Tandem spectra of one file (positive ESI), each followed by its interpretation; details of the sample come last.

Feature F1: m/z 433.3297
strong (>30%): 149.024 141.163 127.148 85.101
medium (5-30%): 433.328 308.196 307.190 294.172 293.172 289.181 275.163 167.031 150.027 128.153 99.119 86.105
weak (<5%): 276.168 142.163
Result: C27H45O4+; most likely C27H44O4 as [M+H]+. No structure assigned. RT 530 s.
Peaks: 85.101 = C6H13+ | 127.148 = C9H19+ | 141.163 = C10H21+ | 149.024 = C8H5O3+ | 275.163 = C17H23O3+ | 289.181 = C18H25O3+ | 293.172 = C17H25O4+ | 307.190 = C18H27O4+ | 433.328 = C27H45O4+ (precursor)
Possible structures for C27H44O4 [M+H]+ (probability): 2-O-decyl 1-O-nonyl benzene-1,2-dicarboxylate, CCCCCCCCCCOC(=O)c1ccccc1C(=O)OCCCCCCCCC: 30% | CC(C)CCCCCCCOC(=O)c1ccccc1C(=O)OCCCCCCC(C)C: 3% | CC(CCCOC(=O)c1ccccc1C(=O)OCCC(C)CC(C)(C)C)CC(C)(C)C (in silico): 3% | something else: 64%

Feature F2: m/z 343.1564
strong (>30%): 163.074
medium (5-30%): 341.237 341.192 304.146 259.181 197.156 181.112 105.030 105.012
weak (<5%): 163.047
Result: Likely Di(propylene glycol) dibenzoate, CC(COCC(C)OC(=O)c1ccccc1)OC(=O)c1ccccc1 (C20H22O5, [M+H]+). A better scan would help confirm this. RT 516 s.
Peaks: 163.074 = C10H11O2+ (piece *CC(C)OC(=O)c1ccccc1)
Possible structures for C20H22O5 [M+H]+ (probability): Di(propylene glycol) dibenzoate, CC(COCC(C)OC(=O)c1ccccc1)OC(=O)c1ccccc1: 75% | 2-(2-benzoyloxypropoxy)propyl benzoate, CC(COC(=O)c1ccccc1)OCC(C)OC(=O)c1ccccc1: 3% | something else: 22%

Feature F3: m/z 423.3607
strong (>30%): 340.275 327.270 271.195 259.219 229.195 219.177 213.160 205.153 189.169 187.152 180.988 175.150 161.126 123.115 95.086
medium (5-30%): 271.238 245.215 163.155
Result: Fragments with one fitting formula: 163.155 C6H19N4O+, 95.086 C7H11+. No formula scored well. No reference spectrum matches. RT 506 s.

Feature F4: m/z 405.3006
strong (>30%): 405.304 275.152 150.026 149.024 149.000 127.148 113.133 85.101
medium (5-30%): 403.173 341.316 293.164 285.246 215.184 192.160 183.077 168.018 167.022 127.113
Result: Ion formula probably C25H41O4+. RT 509 s.

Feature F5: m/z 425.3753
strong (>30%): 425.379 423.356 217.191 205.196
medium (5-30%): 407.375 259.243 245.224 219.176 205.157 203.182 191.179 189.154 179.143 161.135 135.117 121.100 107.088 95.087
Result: Ion formula probably C30H49O+. RT 500 s.

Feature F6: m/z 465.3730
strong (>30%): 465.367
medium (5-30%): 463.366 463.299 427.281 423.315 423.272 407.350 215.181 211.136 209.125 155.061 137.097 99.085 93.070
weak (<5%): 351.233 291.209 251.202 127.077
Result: Ion formula probably C30H50NaO2+. This ion alone may not settle the call. RT 512 s.

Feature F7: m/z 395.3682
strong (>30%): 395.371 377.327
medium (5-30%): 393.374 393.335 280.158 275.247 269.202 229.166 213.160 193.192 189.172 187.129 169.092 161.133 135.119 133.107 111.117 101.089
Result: Ion formula probably C29H47+. A better scan would help confirm this. Much of the strong signal is not assigned to this ion. RT 522 s.

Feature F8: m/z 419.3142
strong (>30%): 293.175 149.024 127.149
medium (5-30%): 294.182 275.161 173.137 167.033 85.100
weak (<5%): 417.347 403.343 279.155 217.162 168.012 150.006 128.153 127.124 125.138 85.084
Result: Tentatively Diisononyl phthalate, CC(C)CCCCCCOC(=O)c1ccccc1C(=O)OCCCCCCC(C)C or a related isomer (C26H42O4, [M+H]+). RT 517 s.
Peaks: 85.100 = C6H13+ | 127.149 = C9H19+ | 149.024 = C8H5O3+ | 167.033 = C8H7O4+ | 293.175 = C17H25O4+
Possible structures for C26H42O4 [M+H]+ (probability): Diisononyl phthalate, CC(C)CCCCCCOC(=O)c1ccccc1C(=O)OCCCCCCC(C)C: 42% | Bis(3,5,5-trimethylhexyl) phthalate, CC(CCOC(=O)c1ccccc1C(=O)OCCC(C)CC(C)(C)C)CC(C)(C)C: 6% | Di(2,6-dimethyl-4-heptyl) phthalate, CC(C)CC(CC(C)C)OC(=O)c1ccccc1C(=O)OC(CC(C)C)CC(C)C: 3% | bis(4,6-dimethylheptyl) benzene-1,2-dicarboxylate, CC(C)CC(C)CCCOC(=O)c1ccccc1C(=O)OCCCC(C)CC(C)C: 3% | something else: 46%

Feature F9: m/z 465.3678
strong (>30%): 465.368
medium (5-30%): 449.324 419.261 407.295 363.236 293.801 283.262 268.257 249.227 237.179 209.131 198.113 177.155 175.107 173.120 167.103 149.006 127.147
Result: Ion formula C30H50NaO2+; adduct and structure open. This ion alone may not settle the call. RT 523 s.

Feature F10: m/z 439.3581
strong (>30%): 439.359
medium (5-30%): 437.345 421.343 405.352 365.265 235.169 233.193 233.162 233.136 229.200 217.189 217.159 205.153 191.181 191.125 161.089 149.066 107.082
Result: Ion formula probably C30H47O2+. A better scan would help confirm this. RT 499 s.

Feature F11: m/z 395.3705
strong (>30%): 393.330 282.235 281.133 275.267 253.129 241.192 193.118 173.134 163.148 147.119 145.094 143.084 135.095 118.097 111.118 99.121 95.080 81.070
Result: Fragments with one fitting formula: 118.097 C4H12N3O+, 111.118 C8H15+. No formula scored well. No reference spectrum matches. RT 535 s.

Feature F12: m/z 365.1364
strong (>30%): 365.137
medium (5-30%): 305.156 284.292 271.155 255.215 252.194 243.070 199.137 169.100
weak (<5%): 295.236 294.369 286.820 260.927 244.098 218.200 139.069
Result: Ion formula probably C20H22NaO5+. This ion alone may not settle the call. RT 527 s.

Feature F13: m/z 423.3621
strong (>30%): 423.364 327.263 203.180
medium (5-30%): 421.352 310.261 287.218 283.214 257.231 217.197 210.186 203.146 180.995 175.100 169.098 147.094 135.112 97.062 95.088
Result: Ion formula probably C30H47O+. A better scan would help confirm this. Much of the strong signal is not assigned to this ion. RT 508 s.

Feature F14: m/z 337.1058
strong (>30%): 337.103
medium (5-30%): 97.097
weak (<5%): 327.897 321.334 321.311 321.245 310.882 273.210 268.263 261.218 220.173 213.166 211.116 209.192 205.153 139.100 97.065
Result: Ion formula probably C18H18NaO5+. This ion alone may not settle the call. RT 514 s.

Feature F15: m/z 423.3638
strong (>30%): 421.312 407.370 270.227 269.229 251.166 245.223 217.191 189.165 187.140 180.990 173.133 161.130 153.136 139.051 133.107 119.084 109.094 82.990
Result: Ion formula probably C30H47O+. A better scan would help confirm this. Much of the strong signal is not assigned to this ion. RT 509 s.

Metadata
Source: Homo sapiens
Instrument: maXis
Preparation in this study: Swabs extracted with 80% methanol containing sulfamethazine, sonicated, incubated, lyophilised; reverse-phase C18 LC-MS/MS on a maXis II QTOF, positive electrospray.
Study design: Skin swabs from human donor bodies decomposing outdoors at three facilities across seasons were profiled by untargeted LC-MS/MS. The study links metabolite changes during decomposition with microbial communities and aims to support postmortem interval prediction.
Sample metadata: extract: 80% methanol; material: skin swab; treatment: decomposition of donor body outdoors; method: reverse phase C18, positive ESI, maXis II; clinical group: deceased
Data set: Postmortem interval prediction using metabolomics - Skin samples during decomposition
